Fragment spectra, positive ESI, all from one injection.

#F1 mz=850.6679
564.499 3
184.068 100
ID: Tentative composition C50H93NO7P+. Some main peaks are unassigned, so the spectrum may be mixed. RT = 1377 s

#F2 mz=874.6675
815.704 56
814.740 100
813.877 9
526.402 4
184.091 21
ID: The ion is C50H94NNaO7P+. Another ion of the same compound would help confirm this. Some main peaks are unassigned, so the spectrum may be mixed. RT = 1379 s

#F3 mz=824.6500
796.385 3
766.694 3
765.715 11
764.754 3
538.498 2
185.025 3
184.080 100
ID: Tentative composition C48H91NO7P+. This scan alone may not settle the call. RT = 1380 s

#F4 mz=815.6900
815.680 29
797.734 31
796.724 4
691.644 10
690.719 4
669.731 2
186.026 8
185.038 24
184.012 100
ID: Tentative composition C47H94N2O6P+. What was isolated is the M+2 isotope of that ion. RT = 1382 s

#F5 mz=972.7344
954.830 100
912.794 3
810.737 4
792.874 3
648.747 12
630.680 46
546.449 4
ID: The ion is C54H102NO13+. This scan alone may not settle the call. Some main peaks are unassigned, so the spectrum may be mixed. RT = 1384 s

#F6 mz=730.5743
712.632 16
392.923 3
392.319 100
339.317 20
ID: The ion is C41H81NO7P+. Class: Glycerophospholipids. This scan alone may not settle the call. Confidence 0.96. RT = 1384 s

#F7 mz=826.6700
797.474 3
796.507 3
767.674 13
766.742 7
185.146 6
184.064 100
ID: Tentative composition C48H93NO7P+. This scan alone may not settle the call. RT = 1388 s

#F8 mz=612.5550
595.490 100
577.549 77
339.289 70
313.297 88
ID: The ion is C37H74NO5+. This scan alone may not settle the call. RT = 1401 s

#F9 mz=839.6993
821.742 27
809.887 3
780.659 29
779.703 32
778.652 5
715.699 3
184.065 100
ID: Probably SM 44:3;O2, C49H95N2O6P, as [M+H]+. This scan alone may not settle the call. Confidence 0.74. RT = 1404 s

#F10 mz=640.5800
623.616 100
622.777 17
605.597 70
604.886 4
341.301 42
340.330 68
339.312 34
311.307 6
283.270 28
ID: Tentative composition C39H76NO5+. What was isolated is the M+2 isotope of that ion. RT = 1407 s

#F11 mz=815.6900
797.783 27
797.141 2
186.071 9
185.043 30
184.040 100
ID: A weak lead: SM 42:2;O2, C47H93N2O6P, [M+H]+. What was isolated is the M+2 isotope of that ion. Confidence 0.67. RT = 1409 s

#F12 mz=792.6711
668.654 3
667.673 4
630.638 26
614.637 13
612.623 100 C43H80O+•
600.645 4
264.283 41
ID: Probably HexCer 42:2;O2, C48H91NO8, as [M+H-H2O]+. Confidence 0.76. RT = 1414 s

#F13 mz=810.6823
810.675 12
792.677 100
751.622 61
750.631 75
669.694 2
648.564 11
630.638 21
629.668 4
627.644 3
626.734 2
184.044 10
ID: Tentative composition C48H92NO8+. This scan alone may not settle the call. RT = 1414 s

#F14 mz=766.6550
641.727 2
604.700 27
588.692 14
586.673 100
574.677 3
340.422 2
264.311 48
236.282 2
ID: The ion is C46H88NO7+. This scan alone may not settle the call. Some main peaks are unassigned, so the spectrum may be mixed. RT = 1416 s

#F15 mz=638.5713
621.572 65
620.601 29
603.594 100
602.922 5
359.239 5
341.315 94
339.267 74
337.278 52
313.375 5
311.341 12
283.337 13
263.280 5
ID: Tentative composition C39H76NO5+. RT = 1420 s

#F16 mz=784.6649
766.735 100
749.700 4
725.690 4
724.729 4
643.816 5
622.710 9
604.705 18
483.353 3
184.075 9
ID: Tentative composition C46H90NO8+. This scan alone may not settle the call. Some main peaks are unassigned, so the spectrum may be mixed. RT = 1421 s

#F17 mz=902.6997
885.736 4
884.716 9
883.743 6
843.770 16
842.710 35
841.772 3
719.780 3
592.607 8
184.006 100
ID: Tentative composition C54H97NO7P+. This scan alone may not settle the call. RT = 1422 s

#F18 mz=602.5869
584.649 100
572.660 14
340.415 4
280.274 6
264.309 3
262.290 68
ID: The ion is C40H76NO2+. This scan alone may not settle the call. Some main peaks are unassigned, so the spectrum may be mixed. RT = 1424 s

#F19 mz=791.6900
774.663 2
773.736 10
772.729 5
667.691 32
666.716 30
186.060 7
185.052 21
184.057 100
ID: Tentative composition C45H94N2O6P+. What was isolated is the M+2 isotope of that ion. RT = 1425 s

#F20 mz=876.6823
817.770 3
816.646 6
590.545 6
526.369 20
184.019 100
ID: Tentative composition C52H95NO7P+. This scan alone may not settle the call. Some main peaks are unassigned, so the spectrum may be mixed. RT = 1429 s

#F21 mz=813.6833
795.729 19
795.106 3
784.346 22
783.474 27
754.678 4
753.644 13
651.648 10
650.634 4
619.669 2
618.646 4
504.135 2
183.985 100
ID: Tentative composition C47H94N2O6P+. This scan alone may not settle the call. Some main peaks are unassigned, so the spectrum may be mixed. RT = 1432 s

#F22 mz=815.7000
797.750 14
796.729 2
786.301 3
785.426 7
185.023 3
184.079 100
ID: The ion is C47H96N2O6P+. This scan alone may not settle the call. Some main peaks are unassigned, so the spectrum may be mixed. RT = 1432 s

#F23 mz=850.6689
791.657 100 C48H90NO5P+•
790.732 67
667.668 4
526.342 4
184.059 20
ID: A weak lead: PC O-42:5, C50H92NO7P, [M+H]+. This scan alone may not settle the call. Confidence 0.69. RT = 1435 s

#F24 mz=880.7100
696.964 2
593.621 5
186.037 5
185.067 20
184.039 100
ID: Tentative composition C52H97NO7P+. What was isolated is the M+2 isotope of that ion. Confidence 0.52. RT = 1437 s

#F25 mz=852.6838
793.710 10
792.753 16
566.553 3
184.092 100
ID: Tentative composition C50H95NO7P+. This scan alone may not settle the call. Some main peaks are unassigned, so the spectrum may be mixed. RT = 1439 s

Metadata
Organism or sample type: Homo sapiens
Instrument: LTQ Velos ETD
Material: blood plasma
Method: LC-MS/MS lipidomics, positive mode
Clinical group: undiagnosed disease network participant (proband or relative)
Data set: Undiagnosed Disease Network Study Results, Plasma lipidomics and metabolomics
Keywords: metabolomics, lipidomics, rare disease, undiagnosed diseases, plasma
